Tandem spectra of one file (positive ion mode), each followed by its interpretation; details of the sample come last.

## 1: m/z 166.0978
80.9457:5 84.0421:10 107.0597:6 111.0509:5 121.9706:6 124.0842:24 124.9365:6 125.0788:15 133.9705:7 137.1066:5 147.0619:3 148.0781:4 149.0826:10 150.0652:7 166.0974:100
Ion formula probably C8H12N3O+. A better scan would help confirm this. Elutes at 844 s.

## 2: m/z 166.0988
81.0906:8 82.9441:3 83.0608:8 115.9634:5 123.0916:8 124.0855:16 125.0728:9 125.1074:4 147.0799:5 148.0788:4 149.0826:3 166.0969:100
Neutral losses: HNCO to 123.0916. Elutes at 846 s.

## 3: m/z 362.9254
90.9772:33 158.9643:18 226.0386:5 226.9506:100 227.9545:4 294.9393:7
Reads as inorganic or metal-containing ion. Elutes at 844 s.

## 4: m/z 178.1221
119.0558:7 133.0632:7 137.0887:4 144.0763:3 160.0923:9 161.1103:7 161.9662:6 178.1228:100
Ion formula probably C11H16NO+. A better scan would help confirm this. Elutes at 841 s.

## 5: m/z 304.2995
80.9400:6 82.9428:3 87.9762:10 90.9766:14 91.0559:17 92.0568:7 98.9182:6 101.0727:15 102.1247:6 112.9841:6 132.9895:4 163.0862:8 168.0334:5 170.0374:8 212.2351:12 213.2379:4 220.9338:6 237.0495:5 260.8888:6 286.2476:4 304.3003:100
Ion formula probably C21H38N+. Elutes at 845 s.

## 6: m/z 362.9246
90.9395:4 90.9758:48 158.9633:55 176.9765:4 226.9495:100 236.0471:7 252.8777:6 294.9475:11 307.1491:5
Reads as inorganic or metal-containing ion. Elutes at 841 s.

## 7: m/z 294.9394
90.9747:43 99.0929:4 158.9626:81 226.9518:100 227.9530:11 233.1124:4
Probably not a sample metabolite as such: salt cluster ion, C4O4F6Na3+. Elutes at 849 s.

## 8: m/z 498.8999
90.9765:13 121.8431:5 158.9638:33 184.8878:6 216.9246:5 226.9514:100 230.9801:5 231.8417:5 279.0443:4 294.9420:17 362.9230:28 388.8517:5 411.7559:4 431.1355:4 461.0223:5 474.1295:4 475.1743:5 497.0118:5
Reads as inorganic or metal-containing ion. Elutes at 854 s.

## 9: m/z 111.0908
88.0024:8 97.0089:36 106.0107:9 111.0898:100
Ion formula probably C6H11N2+. Elutes at 847 s.

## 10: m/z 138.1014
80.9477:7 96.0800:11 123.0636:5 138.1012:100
Ion formula probably C7H12N3+. A better scan would help confirm this. Elutes at 853 s.

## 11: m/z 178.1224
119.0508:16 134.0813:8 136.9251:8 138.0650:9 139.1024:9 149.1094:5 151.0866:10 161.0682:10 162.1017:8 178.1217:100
Ion formula C11H16NO+; adduct and structure open. A better scan would help confirm this. Elutes at 852 s.

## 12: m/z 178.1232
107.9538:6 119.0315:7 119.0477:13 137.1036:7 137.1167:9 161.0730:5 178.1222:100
Ion formula probably C11H16NO+. A better scan would help confirm this. Elutes at 849 s.

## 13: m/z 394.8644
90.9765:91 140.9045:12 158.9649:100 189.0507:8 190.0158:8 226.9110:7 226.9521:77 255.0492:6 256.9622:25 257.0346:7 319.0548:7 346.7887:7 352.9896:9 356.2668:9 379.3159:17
Reads as inorganic or metal-containing ion. Elutes at 854 s.

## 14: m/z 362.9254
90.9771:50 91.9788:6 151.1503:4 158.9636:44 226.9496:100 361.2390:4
Reads as inorganic or metal-containing ion. Elutes at 842 s.

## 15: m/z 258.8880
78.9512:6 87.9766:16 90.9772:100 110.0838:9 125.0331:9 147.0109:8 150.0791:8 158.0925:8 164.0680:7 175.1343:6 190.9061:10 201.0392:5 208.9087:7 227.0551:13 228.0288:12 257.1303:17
Probably not a sample metabolite as such: salt cluster ion, CH5O4Cl2Na3K+. A better scan would help confirm this. Elutes at 842 s.

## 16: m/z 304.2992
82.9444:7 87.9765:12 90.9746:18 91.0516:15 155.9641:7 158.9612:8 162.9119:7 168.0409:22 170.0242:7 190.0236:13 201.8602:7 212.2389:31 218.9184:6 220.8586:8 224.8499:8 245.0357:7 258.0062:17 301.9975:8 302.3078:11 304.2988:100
Ion formula probably C21H38N+. Elutes at 853 s.

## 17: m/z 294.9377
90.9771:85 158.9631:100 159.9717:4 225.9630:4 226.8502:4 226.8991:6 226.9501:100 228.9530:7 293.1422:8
Reads as inorganic or metal-containing ion. Elutes at 847 s.

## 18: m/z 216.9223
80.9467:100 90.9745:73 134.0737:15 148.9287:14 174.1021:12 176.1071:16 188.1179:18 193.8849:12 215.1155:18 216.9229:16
Reads as inorganic or metal-containing ion. Elutes at 849 s.

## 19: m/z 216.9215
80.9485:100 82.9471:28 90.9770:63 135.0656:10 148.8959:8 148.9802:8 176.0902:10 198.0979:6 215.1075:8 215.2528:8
Probably not a sample metabolite as such: salt cluster ion, C2O2ClF3Na3+. Elutes at 847 s.

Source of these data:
Mass spectrometer: maXis
This injection: run type: pooled QC
Dataset: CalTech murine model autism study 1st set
